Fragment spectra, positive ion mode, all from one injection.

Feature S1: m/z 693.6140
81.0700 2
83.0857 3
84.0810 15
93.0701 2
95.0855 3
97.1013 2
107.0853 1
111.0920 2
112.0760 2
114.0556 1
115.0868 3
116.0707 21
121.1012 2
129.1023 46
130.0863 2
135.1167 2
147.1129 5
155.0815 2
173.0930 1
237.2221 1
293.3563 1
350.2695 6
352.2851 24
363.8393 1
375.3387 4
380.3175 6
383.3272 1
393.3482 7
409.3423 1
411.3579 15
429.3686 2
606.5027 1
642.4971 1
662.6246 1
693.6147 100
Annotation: Ion C42H81N2O5+, likely [M+H]+ of C42H80N2O5; structure open. Likely class: Carboxylic acids and derivatives. Estimated probability 0.92. RT 11.2 min.
Assigned peaks: 81.0700 C6H9+; 83.0857 C6H11+; 84.0810 C5H10N+; 95.0855 C7H11+; 97.1013 C7H13+; 115.0868 C5H11N2O+; 116.0707 C5H10NO2+; 129.1023 C6H13N2O+; 147.1129 C6H15N2O2+; 350.2695 C21H36NO3+; 352.2851 C21H38NO3+; 375.3387 C24H43N2O+; 380.3175 C23H42NO3+; 393.3482 C24H45N2O2+; 411.3579 C24H47N2O3+; 693.6147 C42H81N2O5+ precursor
Structure candidates for C42H80N2O5 [M+H]+, most likely first: CCCCCCCCC=CCCCCCCCC(=O)OC(CCCCCCCCCC)CCCCCCCC(=O)NC(CCCN)C(=O)O 0.14; CCCCCCCCC=CCCCCCCCC(=O)OC(CCCCCCCCCCCCCCCC)CC(=O)NC(CCCN)C(=O)O (in silico) 0.07; CCCCCCCCCCCCCCCC(CC(=O)NC(CCCN)C(=O)O)OC(=O)CCCCCCCCCC1CC1CCCCCC 0.05; none of these 0.74

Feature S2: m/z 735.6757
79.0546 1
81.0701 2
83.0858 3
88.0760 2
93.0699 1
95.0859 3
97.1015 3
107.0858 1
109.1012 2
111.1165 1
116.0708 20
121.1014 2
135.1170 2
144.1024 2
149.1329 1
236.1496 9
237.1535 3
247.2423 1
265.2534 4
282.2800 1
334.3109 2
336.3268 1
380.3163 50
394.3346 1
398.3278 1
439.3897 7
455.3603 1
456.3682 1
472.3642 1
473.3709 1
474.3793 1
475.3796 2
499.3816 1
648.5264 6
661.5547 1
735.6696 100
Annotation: Small ions: 116.0708 C5H10NO2+, 97.1015 C7H13+, 95.0859 C7H11+, 83.0858 C6H11+. Formula: undetermined. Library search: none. RT 11.3 min.

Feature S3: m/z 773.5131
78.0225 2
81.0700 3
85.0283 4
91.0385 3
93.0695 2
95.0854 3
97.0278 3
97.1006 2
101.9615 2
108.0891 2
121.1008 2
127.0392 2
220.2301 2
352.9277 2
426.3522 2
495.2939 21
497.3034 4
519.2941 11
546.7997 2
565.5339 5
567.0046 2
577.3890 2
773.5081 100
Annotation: Small ions: 127.0392 C6H7O3+, 121.1008 C9H13+, 97.1006 C7H13+, 95.0854 C7H11+, 93.0695 C7H9+, 91.0385 C3H7O3+, 85.0283 C4H5O2+, 81.0700 C6H9+. Formula: undetermined. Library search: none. RT 11.2 min.

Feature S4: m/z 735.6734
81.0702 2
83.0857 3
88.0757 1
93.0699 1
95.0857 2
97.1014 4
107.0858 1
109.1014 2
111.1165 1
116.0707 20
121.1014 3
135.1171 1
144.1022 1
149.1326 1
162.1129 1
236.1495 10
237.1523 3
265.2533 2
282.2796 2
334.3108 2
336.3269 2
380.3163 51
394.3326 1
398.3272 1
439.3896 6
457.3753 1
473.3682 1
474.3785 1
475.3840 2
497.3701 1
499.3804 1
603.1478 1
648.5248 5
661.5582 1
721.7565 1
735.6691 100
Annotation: Small ions: 121.1014 C9H13+, 116.0707 C5H10NO2+, 97.1014 C7H13+, 83.0857 C6H11+. Formula: undetermined. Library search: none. RT 11.3 min.

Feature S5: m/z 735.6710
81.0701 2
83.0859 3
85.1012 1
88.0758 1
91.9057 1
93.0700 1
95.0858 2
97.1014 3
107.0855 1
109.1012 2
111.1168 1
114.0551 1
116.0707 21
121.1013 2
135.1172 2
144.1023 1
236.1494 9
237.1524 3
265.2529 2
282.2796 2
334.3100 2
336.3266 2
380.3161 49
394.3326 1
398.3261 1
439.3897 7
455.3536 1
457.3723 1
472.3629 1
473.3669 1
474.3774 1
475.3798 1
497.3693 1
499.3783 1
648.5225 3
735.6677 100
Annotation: Small ions: 116.0707 C5H10NO2+, 97.1014 C7H13+, 95.0858 C7H11+, 83.0859 C6H11+. Formula: undetermined. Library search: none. RT 11.2 min.

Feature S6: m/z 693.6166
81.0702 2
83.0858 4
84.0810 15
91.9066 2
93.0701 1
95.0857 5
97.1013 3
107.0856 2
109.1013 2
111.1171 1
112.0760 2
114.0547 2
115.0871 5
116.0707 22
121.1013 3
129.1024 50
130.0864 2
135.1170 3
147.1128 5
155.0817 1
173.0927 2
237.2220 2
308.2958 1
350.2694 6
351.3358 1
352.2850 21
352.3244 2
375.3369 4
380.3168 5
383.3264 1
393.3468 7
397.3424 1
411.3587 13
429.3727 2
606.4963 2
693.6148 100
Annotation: Ion C42H81N2O5+, likely [M+H]+ of C42H80N2O5; structure open. Likely class: Carboxylic acids and derivatives. Estimated probability 0.92. RT 11.2 min.
Assigned peaks: 81.0702 C6H9+; 83.0858 C6H11+; 84.0810 C5H10N+; 95.0857 C7H11+; 97.1013 C7H13+; 107.0856 C8H11+; 115.0871 C5H11N2O+; 116.0707 C5H10NO2+; 121.1013 C9H13+; 129.1024 C6H13N2O+; 130.0864 C6H12NO2+; 135.1170 C10H15+; 147.1128 C6H15N2O2+; 237.2220 C16H29O+; 350.2694 C21H36NO3+; 352.2850 C21H38NO3+; 375.3369 C24H43N2O+; 380.3168 C23H42NO3+; 393.3468 C24H45N2O2+; 411.3587 C24H47N2O3+; 693.6148 C42H81N2O5+ precursor
Structure candidates for C42H80N2O5 [M+H]+, most likely first: CCCCCCCCC=CCCCCCCCC(=O)OC(CCCCCCCCCC)CCCCCCCC(=O)NC(CCCN)C(=O)O 0.14; CCCCCCCCC=CCCCCCCCC(=O)OC(CCCCCCCCCCCCCCCC)CC(=O)NC(CCCN)C(=O)O (in silico) 0.07; CCCCCCCCCCCCCCCC(CC(=O)NC(CCCN)C(=O)O)OC(=O)CCCCCCCCCC1CC1CCCCCC 0.05; none of these 0.74

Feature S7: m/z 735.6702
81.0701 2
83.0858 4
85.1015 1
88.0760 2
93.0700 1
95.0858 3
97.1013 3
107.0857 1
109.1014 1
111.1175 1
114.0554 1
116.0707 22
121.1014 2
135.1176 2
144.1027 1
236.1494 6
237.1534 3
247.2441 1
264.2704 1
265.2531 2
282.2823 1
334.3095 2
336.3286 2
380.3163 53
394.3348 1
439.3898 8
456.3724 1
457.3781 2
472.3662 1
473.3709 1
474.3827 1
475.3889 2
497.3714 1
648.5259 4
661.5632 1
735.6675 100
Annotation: Small ions: 116.0707 C5H10NO2+, 97.1013 C7H13+, 95.0858 C7H11+, 83.0858 C6H11+. Formula: undetermined. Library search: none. RT 11.4 min.

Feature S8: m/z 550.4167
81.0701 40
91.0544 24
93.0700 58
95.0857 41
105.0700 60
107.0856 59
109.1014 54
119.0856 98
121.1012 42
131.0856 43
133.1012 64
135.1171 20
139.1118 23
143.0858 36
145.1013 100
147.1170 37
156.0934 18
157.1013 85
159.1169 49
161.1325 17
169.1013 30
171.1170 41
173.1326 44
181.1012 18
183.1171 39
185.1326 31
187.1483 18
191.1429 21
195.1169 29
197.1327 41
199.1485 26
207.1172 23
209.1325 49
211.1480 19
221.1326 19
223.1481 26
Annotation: Small ions: 173.1326 C13H17+, 171.1170 C13H15+, 169.1013 C13H13+, 161.1325 C12H17+, 159.1169 C12H15+, 157.1013 C12H13+, 147.1170 C11H15+, 145.1013 C11H13+, 143.0858 C11H11+, 139.1118 C9H15O+, 135.1171 C10H15+, 133.1012 C10H13+, 131.0856 C10H11+, 121.1012 C9H13+, 119.0856 C9H11+, 109.1014 C8H13+, 107.0856 C8H11+, 105.0700 C8H9+, 95.0857 C7H11+, 93.0700 C7H9+, 91.0544 C7H7+, 81.0701 C6H9+. Often a marker: 91.0544 (benzyl or tropylium); isomers are possible. Formula: undetermined. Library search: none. RT 11.3 min.

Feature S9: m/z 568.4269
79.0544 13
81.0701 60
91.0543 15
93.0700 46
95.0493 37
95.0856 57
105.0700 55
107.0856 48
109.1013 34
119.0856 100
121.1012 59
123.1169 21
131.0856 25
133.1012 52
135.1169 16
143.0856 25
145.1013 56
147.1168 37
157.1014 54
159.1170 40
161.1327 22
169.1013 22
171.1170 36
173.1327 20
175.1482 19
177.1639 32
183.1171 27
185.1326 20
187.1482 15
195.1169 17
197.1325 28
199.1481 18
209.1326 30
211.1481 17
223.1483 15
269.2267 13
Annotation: Small ions: 173.1327 C13H17+, 171.1170 C13H15+, 169.1013 C13H13+, 161.1327 C12H17+, 159.1170 C12H15+, 157.1014 C12H13+, 147.1168 C11H15+, 145.1013 C11H13+, 143.0856 C11H11+, 135.1169 C10H15+, 133.1012 C10H13+, 131.0856 C10H11+, 123.1169 C9H15+, 121.1012 C9H13+, 119.0856 C9H11+, 109.1013 C8H13+, 107.0856 C8H11+, 105.0700 C8H9+, 95.0856 C7H11+, 95.0493 C6H7O+, 93.0700 C7H9+, 91.0543 C7H7+, 81.0701 C6H9+, 79.0544 C6H7+. Often a marker: 91.0543 (benzyl or tropylium); isomers are possible. Ranked ion formulas (unconfirmed): C38H54N3O+ 0.28. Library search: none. RT 11.3 min.

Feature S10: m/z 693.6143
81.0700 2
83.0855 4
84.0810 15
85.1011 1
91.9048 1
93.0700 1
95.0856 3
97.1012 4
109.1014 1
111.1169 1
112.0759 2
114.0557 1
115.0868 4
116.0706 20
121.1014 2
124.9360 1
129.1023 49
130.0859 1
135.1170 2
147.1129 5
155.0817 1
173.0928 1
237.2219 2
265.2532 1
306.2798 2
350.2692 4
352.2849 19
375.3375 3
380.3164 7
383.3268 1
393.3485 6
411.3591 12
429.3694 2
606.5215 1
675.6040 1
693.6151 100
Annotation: Ion C42H81N2O5+, likely [M+H]+ of C42H80N2O5; structure open. Likely class: Carboxylic acids and derivatives. Estimated probability 0.92. RT 11.4 min.
Assigned peaks: 83.0855 C6H11+; 84.0810 C5H10N+; 95.0856 C7H11+; 97.1012 C7H13+; 115.0868 C5H11N2O+; 116.0706 C5H10NO2+; 121.1014 C9H13+; 129.1023 C6H13N2O+; 147.1129 C6H15N2O2+; 350.2692 C21H36NO3+; 352.2849 C21H38NO3+; 375.3375 C24H43N2O+; 380.3164 C23H42NO3+; 393.3485 C24H45N2O2+; 411.3591 C24H47N2O3+; 429.3694 C24H49N2O4+; 693.6151 C42H81N2O5+ precursor
Structure candidates for C42H80N2O5 [M+H]+, most likely first: CCCCCCCCC=CCCCCCCCC(=O)OC(CCCCCCCCCC)CCCCCCCC(=O)NC(CCCN)C(=O)O 0.14; CCCCCCCCC=CCCCCCCCC(=O)OC(CCCCCCCCCCCCCCCC)CC(=O)NC(CCCN)C(=O)O (in silico) 0.07; CCCCCCCCCCCCCCCC(CC(=O)NC(CCCN)C(=O)O)OC(=O)CCCCCCCCCC1CC1CCCCCC 0.05; none of these 0.74

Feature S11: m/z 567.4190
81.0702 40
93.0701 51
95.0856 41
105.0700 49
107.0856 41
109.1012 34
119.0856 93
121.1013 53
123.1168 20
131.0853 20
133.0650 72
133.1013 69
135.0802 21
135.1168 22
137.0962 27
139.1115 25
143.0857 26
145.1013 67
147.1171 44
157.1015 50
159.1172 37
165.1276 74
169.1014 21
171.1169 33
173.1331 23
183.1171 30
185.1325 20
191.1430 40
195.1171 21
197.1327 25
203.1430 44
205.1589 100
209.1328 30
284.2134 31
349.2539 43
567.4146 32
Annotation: Tentatively 4'-hydroxyechinenone, CC(C=CC=C(C)C=CC1=C(C)C(=O)CCC1(C)C)=CC=CC=C(C)C=CC=C(C)C=CC1=C(C)C(O)CCC1(C)C or a related isomer (C40H54O2, [M+H]+). Likely class: Prenol lipids. Estimated probability 0.50. RT 11.4 min.
Assigned peaks: 81.0702 C6H9+; 93.0701 C7H9+; 95.0856 C7H11+; 105.0700 C8H9+; 107.0856 C8H11+; 109.1012 C8H13+; 119.0856 C9H11+; 121.1013 C9H13+; 123.1168 C9H15+; 131.0853 C10H11+; 133.0650 C9H9O+; 133.1013 C10H13+; 135.0802 C9H11O+; 135.1168 C10H15+; 137.0962 C9H13O+; 139.1115 C9H15O+; 143.0857 C11H11+; 145.1013 C11H13+; 147.1171 C11H15+; 157.1015 C12H13+; 159.1172 C12H15+; 165.1276 C11H17O+; 169.1014 C13H13+; 171.1169 C13H15+; 173.1331 C13H17+; 183.1171 C14H15+; 185.1325 C14H17+; 191.1430 C13H19O+; 195.1171 C15H15+; 197.1327 C15H17+; 203.1430 C14H19O+; 205.1589 C14H21O+; 209.1328 C16H17+; 284.2134 C20H28O+•; 349.2539 C25H33O+; 567.4146 C40H55O2+ precursor
Structure candidates for C40H54O2 [M+H]+, most likely first: 3'-Hydroxyechinenone, CC(C=CC=C(C)C=CC1=C(C)CC(O)CC1(C)C)=CC=CC=C(C)C=CC=C(C)C=CC1=C(C)C(=O)CCC1(C)C 0.17; 4'-hydroxyechinenone, CC(C=CC=C(C)C=CC1=C(C)C(=O)CCC1(C)C)=CC=CC=C(C)C=CC=C(C)C=CC1=C(C)C(O)CCC1(C)C 0.10; CC(C=CC=C(C)C=CC1=C(C)C(=O)CCC1(C)C)=CC=CC=C(C)C=CC=C(C)C=CC1=C(C)CCC(O)C1(C)C 0.04; none of these 0.69

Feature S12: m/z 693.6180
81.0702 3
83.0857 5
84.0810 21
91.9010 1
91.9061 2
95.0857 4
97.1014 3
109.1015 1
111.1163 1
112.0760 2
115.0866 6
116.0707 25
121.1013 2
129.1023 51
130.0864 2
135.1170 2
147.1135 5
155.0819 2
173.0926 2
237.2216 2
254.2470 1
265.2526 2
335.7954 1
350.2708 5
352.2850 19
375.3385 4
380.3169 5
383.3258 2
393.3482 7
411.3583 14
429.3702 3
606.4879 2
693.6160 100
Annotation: Ion C42H81N2O5+, likely [M+H]+ of C42H80N2O5; structure open. Likely class: Carboxylic acids and derivatives. Estimated probability 0.92. RT 11.3 min.
Assigned peaks: 81.0702 C6H9+; 83.0857 C6H11+; 84.0810 C5H10N+; 95.0857 C7H11+; 97.1014 C7H13+; 115.0866 C5H11N2O+; 116.0707 C5H10NO2+; 121.1013 C9H13+; 129.1023 C6H13N2O+; 147.1135 C6H15N2O2+; 155.0819 C7H11N2O2+; 350.2708 C21H36NO3+; 352.2850 C21H38NO3+; 375.3385 C24H43N2O+; 380.3169 C23H42NO3+; 393.3482 C24H45N2O2+; 411.3583 C24H47N2O3+; 429.3702 C24H49N2O4+; 693.6160 C42H81N2O5+ precursor
Structure candidates for C42H80N2O5 [M+H]+, most likely first: CCCCCCCCC=CCCCCCCCC(=O)OC(CCCCCCCCCC)CCCCCCCC(=O)NC(CCCN)C(=O)O 0.14; CCCCCCCCC=CCCCCCCCC(=O)OC(CCCCCCCCCCCCCCCC)CC(=O)NC(CCCN)C(=O)O (in silico) 0.07; CCCCCCCCCCCCCCCC(CC(=O)NC(CCCN)C(=O)O)OC(=O)CCCCCCCCCC1CC1CCCCCC 0.05; none of these 0.74

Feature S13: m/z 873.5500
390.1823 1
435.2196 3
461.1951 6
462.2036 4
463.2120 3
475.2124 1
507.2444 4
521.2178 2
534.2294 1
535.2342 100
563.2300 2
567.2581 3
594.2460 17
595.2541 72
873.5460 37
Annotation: Ion C54H73N4O6+, likely [M+H]+ of C54H72N4O6; structure open. Likely class: Tetrapyrroles and derivatives. Estimated probability 0.83. RT 11.4 min.
Assigned peaks: 461.1951 C28H29O6+; 462.2036 C26H28N3O5+; 535.2342 C32H31N4O4+; 594.2460 C34H34N4O6+•; 595.2541 C34H35N4O6+; 873.5460 C54H73N4O6+ precursor
Structure candidates for C54H72N4O6 [M+H]+, most likely first: CCC1=C(C)c2cc3[nH]c(cc4nc(c5c6[nH]c(cc1n2)c(C)c6C(=O)C5C(=O)OC)C(CCC(=O)OCC=C(C)CCCC(C)CCCC(C)CCCC(C)C)C4C)c(C)c3C=O 0.30; C=CC1=C(C)C2=NC1=CC1=NC(=CC3=C(C)C4=C(O)C(O)(C(=O)OC)C(=C5NC(=C2)CC5CCC(=O)OCC=C(C)CCCC(C)CCCC(C)CCCC(C)C)C4=N3)C(CC)=C1C 0.05; none of these 0.65

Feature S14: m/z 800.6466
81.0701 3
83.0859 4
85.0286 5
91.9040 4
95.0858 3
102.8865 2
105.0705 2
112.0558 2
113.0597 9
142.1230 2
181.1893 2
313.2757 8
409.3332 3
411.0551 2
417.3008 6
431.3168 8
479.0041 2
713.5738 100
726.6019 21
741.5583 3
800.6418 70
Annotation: Small ions: 113.0597 C6H9O2+, 85.0286 C4H5O2+. Formula: undetermined. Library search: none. RT 11.3 min.

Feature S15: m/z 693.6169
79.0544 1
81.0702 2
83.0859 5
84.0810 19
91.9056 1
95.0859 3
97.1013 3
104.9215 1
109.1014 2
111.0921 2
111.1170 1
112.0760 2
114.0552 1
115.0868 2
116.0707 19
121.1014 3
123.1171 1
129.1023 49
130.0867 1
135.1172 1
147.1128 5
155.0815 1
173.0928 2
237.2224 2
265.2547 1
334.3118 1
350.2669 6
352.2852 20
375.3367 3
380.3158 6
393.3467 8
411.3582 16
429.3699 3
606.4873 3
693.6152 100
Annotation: Ion C42H81N2O5+, likely [M+H]+ of C42H80N2O5; structure open. Likely class: Carboxylic acids and derivatives. Estimated probability 0.92. RT 11.4 min.
Assigned peaks: 81.0702 C6H9+; 83.0859 C6H11+; 84.0810 C5H10N+; 95.0859 C7H11+; 97.1013 C7H13+; 109.1014 C8H13+; 111.0921 C6H11N2+; 112.0760 C6H10NO+; 115.0868 C5H11N2O+; 116.0707 C5H10NO2+; 121.1014 C9H13+; 129.1023 C6H13N2O+; 147.1128 C6H15N2O2+; 237.2224 C16H29O+; 352.2852 C21H38NO3+; 375.3367 C24H43N2O+; 380.3158 C23H42NO3+; 393.3467 C24H45N2O2+; 411.3582 C24H47N2O3+; 429.3699 C24H49N2O4+; 693.6152 C42H81N2O5+ precursor
Structure candidates for C42H80N2O5 [M+H]+, most likely first: CCCCCCCCC=CCCCCCCCC(=O)OC(CCCCCCCCCC)CCCCCCCC(=O)NC(CCCN)C(=O)O 0.14; CCCCCCCCC=CCCCCCCCC(=O)OC(CCCCCCCCCCCCCCCC)CC(=O)NC(CCCN)C(=O)O (in silico) 0.07; CCCCCCCCCCCCCCCC(CC(=O)NC(CCCN)C(=O)O)OC(=O)CCCCCCCCCC1CC1CCCCCC 0.05; none of these 0.74

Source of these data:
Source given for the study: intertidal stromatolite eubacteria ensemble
Mass spectrometer: Q Exactive
Preparation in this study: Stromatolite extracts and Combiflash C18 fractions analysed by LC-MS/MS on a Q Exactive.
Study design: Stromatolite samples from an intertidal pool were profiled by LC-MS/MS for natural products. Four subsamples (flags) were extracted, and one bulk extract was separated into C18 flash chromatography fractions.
Flag: 10
Setting: intertidal pool
Material: stromatolite
Study: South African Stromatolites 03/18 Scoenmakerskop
